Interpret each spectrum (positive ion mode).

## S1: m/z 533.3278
81.069;2[C6H9+] 91.054;2[C7H7+] 93.069;2[C7H9+] 95.085;2[C7H11+] 107.085;2[C8H11+] 109.101;1[C8H13+] 119.085;2[C9H11+] 121.100;2[C9H13+]
131.085;1[C10H11+] 133.100;3[C10H13+] 139.015;13 147.116;2[C11H15+] 161.132;2[C12H17+] 201.032;2 213.051;3 333.240;14
405.222;2 533.328;100[precursor]
ID: Best ion formula, uncertain: C25H50NaO10+. Another ion of the same compound would help confirm this. (p = 0.70). Eluted at 504 s.

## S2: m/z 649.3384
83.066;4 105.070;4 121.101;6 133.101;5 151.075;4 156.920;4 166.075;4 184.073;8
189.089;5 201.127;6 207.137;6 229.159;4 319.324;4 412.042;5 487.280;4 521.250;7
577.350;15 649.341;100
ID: Low-mass fragments fit 133.101 C10H13+, 121.101 C9H13+, 105.070 C8H9+. Eluted at 514 s.

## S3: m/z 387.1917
95.085;13[C7H11+] 109.101;13[C8H13+] 121.101;14[C9H13+] 135.116;12[C10H15+] 175.015;14 260.138;12[C16H20O3+•] 295.167;14[C20H23O2+ loss of CH4N2O3] 309.183;13
313.178;11[C20H25O3+ loss of CH2N2O2] 327.156;13[C20H23O4+ loss of CH4N2O] 327.194;14 331.128;100[C17H19N2O5+ loss of C4H8] 341.211;15 355.153;16 355.189;20 369.203;39
369.240;16 369.349;11
ID: Best ion formula, uncertain: C21H27N2O5+. A better scan would help confirm this. (p = 0.71). Eluted at 508 s.

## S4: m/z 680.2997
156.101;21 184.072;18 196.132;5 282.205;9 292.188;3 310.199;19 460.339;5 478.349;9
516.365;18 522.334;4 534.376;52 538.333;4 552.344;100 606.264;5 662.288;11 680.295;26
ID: Losses from the precursor: H2O to 662.288. Low-mass fragments fit 156.101 C8H14NO2+. Eluted at 512 s.

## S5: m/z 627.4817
81.069;53[C6H9+] 93.069;26[C7H9+] 95.085;50[C7H11+] 109.101;43[C8H13+] 119.085;30[C9H11+] 121.101;69[C9H13+] 131.085;35[C10H11+] 133.100;34[C10H13+]
135.116;56[C10H15+] 145.100;47[C11H13+] 147.116;35[C11H15+] 149.132;33[C11H17+] 159.116;27[C12H15+] 161.132;28[C12H17+] 175.147;28[C13H19+] 464.298;100
466.311;26 519.417;43
ID: Ion C36H67O8+, likely [M+H]+ of C36H66O8; structure open. (p = 0.80). Eluted at 502 s.

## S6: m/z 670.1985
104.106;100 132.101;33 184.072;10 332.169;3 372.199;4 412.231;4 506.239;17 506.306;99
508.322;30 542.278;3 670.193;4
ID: Low-mass fragments fit 132.101 C6H14NO2+, 104.106 C5H14NO+. Often a marker: 104.106 (choline); isomers are possible. Eluted at 514 s.

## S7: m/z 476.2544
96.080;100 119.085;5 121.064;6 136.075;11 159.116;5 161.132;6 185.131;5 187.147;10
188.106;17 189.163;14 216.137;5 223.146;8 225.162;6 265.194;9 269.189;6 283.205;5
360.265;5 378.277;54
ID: Losses from the precursor: H3PO4 to 378.277. Low-mass fragments fit 161.132 C12H17+, 136.075 C8H10NO+, 121.064 C8H9O+, 119.085 C9H11+, 96.080 C6H10N+. Candidate ion formulas, none certain: C26H39NO5P+ (score 0.34, explains 97%). Eluted at 505 s.

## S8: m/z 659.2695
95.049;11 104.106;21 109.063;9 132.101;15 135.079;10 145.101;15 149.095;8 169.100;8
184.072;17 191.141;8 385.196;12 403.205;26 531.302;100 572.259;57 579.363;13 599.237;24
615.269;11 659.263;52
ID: Best ion formula, uncertain: C35H39N4O9+. A better scan would help confirm this. Eluted at 506 s.

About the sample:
Source given for the study: environmental samples
Mass spectrometer: LTQ Orbitrap Elite
Material: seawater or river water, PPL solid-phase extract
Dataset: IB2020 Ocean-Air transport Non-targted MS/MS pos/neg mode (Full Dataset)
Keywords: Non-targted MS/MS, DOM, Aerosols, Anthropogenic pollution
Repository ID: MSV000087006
